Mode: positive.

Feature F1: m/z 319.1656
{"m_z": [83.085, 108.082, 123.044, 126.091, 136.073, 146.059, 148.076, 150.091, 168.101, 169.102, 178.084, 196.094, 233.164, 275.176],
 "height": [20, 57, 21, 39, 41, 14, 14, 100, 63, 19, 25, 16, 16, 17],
 "annotation": ["C6H11+", "", "", "C7H12NO+ loss of C10H11NO3", "", "C9H8NO+ loss of C8H15NO3", "C9H10NO+ loss of C8H13NO3", "C9H12NO+ loss of C8H11NO3", "C9H14NO2+ loss of C8H9NO2", "", "", "", "C14H21N2O+ loss of C3H2O3", ""]}
Result: Tentative composition C17H23N2O4+. RT 4.0 min.

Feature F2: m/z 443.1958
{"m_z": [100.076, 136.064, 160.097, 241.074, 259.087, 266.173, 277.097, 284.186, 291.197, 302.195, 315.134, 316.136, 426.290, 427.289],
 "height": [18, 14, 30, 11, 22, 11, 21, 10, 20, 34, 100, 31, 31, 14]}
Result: By mass alone: 160.097 C7H14NO3+. No confident formula. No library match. RT 4.0 min.

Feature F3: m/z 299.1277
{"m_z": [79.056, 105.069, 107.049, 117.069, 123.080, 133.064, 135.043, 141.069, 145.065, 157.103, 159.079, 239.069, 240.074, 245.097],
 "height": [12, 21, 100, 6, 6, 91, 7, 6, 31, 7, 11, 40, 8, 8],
 "annotation": ["", "C8H9+ loss of C10H10O4", "C7H7O+ (piece *Cc1cccc(O)c1)", "C9H9+ loss of C9H10O4", "C8H11O+ loss of C10H8O3", "C9H9O+ loss of C9H10O3", "", "C11H9+ loss of C7H10O4", "C10H9O+ loss of C8H10O3", "", "", "", "", "C18H13O+ loss of 3 H2O"]}
Result: Likely Enterolactone, O=C1OCC(Cc2cccc(O)c2)C1Cc1cccc(O)c1 (C18H18O4, [M+H]+). RT 4.5 min.
Ranked candidates for C18H18O4 [M+H]+: 87% Enterolactone, O=C1OCC(Cc2cccc(O)c2)C1Cc1cccc(O)c1 | 13% none of these

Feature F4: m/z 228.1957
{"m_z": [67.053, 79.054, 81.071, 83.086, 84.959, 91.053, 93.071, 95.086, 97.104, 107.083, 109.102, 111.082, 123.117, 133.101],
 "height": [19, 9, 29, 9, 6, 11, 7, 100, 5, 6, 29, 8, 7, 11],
 "annotation": ["C5H7+ loss of C8H19NO2", "C6H7+ loss of C7H19NO2", "", "C6H11+ loss of C7H15NO2", "", "C7H7+ loss of C6H19NO2", "C7H9+ loss of C6H17NO2", "C7H11+ loss of C6H15NO2", "", "", "C8H13+ loss of C5H13NO2", "", "C9H15+ loss of C4H11NO2", "C10H13+ loss of C3H13NO2"]}
Result: Ion formula C13H26NO2+; adduct and structure open. This scan alone may not settle the call. RT 5.0 min.

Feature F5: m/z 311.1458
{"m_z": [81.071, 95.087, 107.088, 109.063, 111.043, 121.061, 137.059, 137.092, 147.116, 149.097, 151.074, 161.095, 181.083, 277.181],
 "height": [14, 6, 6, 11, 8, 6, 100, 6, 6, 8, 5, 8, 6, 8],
 "annotation": ["C6H9+", "", "", "C5H10NaO+", "", "C6H10NaO+ loss of C8H14O5", "C8H9O2+ loss of C6H15NaO4", "C7H14NaO+ loss of C7H10O5", "C11H15+ loss of C3H9NaO6", "", "C7H12NaO2+ loss of C7H12O4", "C11H13O+ loss of C3H11NaO5", "", ""]}
Result: Tentative composition C14H24NaO6+. The call may need more than this one scan. RT 5.2 min.

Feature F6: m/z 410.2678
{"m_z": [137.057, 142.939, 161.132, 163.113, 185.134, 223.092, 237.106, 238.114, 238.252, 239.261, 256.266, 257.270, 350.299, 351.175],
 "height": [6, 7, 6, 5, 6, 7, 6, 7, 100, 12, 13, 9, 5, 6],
 "annotation": ["", "", "C12H17+", "", "", "", "", "", "C16H32N+ loss of C3H9O6P", "", "", "", "", ""]}
Result: A weak lead: LPE O-14:1, C19H40NO6P, [M+H]+. This scan alone may not settle the call. RT 5.9 min.

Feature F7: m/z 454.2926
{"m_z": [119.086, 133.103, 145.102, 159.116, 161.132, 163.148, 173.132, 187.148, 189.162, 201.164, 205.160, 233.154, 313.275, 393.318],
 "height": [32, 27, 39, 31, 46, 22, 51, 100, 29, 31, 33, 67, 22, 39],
 "annotation": ["C9H11+", "", "C11H13+", "C12H15+", "C12H17+", "C12H19+", "C13H17+", "C14H19+", "C14H21+", "C15H21+", "", "", "", ""]}
Result: A weak lead: LPE 16:0, C21H44NO7P, [M+H]+. RT 6.3 min.

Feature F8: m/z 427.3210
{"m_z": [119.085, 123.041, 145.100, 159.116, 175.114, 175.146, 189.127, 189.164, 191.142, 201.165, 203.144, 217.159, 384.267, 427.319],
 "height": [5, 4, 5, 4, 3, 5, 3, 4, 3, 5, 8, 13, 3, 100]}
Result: Tentative composition C28H43O3+. RT 6.4 min.

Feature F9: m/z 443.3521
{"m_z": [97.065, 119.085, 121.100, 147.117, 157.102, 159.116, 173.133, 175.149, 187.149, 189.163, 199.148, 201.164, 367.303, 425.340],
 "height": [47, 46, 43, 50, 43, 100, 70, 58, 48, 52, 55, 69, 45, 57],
 "annotation": ["C6H9O+", "C9H11+", "C9H13+", "C11H15+", "C12H13+", "C12H15+", "C13H17+", "C13H19+", "", "C14H21+", "C15H19+", "C15H21+", "", "C29H45O2+ loss of H2O"]}
Result: Ion C29H47O3+, likely [M+H]+ of C29H46O3; structure open. RT 6.5 min.

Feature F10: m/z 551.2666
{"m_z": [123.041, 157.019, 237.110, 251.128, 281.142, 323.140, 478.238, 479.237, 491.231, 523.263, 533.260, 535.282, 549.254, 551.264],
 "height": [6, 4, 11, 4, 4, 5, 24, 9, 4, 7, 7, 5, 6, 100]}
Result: Tentative composition C33H35N4O4+. This scan alone may not settle the call. RT 7.6 min.

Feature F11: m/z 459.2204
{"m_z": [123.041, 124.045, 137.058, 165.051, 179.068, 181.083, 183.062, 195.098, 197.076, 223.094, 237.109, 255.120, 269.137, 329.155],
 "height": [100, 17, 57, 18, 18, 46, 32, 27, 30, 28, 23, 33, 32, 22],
 "annotation": ["", "", "C6H10NaO2+", "C7H10NaO3+", "C8H12NaO3+", "", "C7H12NaO4+", "", "", "C10H16NaO4+", "", "C11H20NaO5+", "C14H21O5+ loss of C6H15NaO5", ""]}
Result: Tentative composition C20H36NaO10+. This ion alone may not settle the call. RT 10.5 min.

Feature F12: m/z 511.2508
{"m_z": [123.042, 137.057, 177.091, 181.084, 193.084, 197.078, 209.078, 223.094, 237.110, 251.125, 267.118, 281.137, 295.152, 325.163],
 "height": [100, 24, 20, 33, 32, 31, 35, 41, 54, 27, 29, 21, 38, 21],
 "annotation": ["", "", "C11H13O2+", "", "C9H11N3O2+•", "C6H9N6O2+", "C7H9N6O2+", "C8H11N6O2+", "", "C10H15N6O2+", "C9H19N2O7+", "C15H21O5+", "C14H21N3O4+•", "C17H25O6+ loss of C5H10N6O2"]}
Result: Tentative composition C22H35N6O8+. The call may need more than this one scan. RT 10.6 min.
Ranked candidates for C22H34N6O8 [M+H]+: 52% CC(NC(=O)C1CCCN1C(=O)CNC(=O)C1CC(O)CN1C(=O)C1CCCN1C(=O)CN)C(=O)O | 48% none of these

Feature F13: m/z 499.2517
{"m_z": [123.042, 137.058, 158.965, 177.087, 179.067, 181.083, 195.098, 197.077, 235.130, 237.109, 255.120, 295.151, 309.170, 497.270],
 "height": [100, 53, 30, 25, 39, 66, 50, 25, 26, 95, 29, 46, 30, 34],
 "annotation": ["", "", "", "", "C8H12NaO3+", "", "C9H16NaO3+", "C8H14NaO4+", "C12H20NaO3+", "", "C11H20NaO5+", "C14H24NaO5+", "C17H25O5+ loss of C6H15NaO5", ""]}
Result: Tentative composition C23H40NaO10+. This scan alone may not settle the call. RT 10.8 min.

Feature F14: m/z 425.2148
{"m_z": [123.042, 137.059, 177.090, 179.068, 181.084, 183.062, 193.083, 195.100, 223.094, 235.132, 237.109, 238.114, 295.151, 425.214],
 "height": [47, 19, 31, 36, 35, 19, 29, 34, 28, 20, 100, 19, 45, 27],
 "annotation": ["", "C8H9O2+", "C11H13O2+", "C8H12NaO3+", "", "C7H12NaO4+", "C9H14NaO3+", "C9H16NaO3+", "C10H16NaO4+", "C14H19O3+ loss of C6H15NaO5", "", "", "C14H24NaO5+ loss of C6H10O3", "precursor"]}
Result: Ion C20H34NaO8+, likely [M+Na]+ of C20H34O8; structure open. RT 11.5 min.

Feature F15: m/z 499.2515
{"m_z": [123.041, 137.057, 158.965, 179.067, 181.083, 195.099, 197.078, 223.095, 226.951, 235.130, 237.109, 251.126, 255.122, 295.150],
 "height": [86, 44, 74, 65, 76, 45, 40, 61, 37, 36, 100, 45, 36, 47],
 "annotation": ["", "C6H10NaO2+", "", "C8H12NaO3+", "", "C9H16NaO3+", "C8H14NaO4+", "", "", "C12H20NaO3+", "", "", "C13H19O5+", "C14H24NaO5+"]}
Result: Tentative composition C23H40NaO10+. This scan alone may not settle the call. RT 11.8 min.

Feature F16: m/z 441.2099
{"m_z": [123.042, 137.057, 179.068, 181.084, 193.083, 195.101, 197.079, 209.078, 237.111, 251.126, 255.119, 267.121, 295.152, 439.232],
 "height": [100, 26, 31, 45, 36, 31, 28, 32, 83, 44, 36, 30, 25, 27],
 "annotation": ["", "C6H10NaO2+", "C8H12NaO3+", "", "C9H14NaO3+", "C11H15O3+", "C10H13O4+", "C9H14NaO4+", "", "", "C11H20NaO5+ loss of C9H14O4", "C14H19O5+ loss of C6H15NaO4", "C14H24NaO5+ loss of C6H10O4", ""]}
Result: Ion C20H34NaO9+, likely [M+Na]+ of C20H34O9; structure open. This scan alone may not settle the call. RT 12.0 min.

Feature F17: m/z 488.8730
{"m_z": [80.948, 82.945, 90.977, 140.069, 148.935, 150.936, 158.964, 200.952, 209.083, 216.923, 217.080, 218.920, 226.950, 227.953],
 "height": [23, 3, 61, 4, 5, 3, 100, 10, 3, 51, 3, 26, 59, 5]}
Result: Likely inorganic or metal-containing ion. RT 12.2 min.

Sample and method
Organism or sample type: Ceratotherium simum simum
Acquired on: maXis
Study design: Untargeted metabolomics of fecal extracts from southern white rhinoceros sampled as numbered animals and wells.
This injection: method: C18 RP-UHPLC, positive mode, Bruker maXis Impact; extract: methanol; material: feces
Project: SD Zoo - TheWilds - Maxis
Accession: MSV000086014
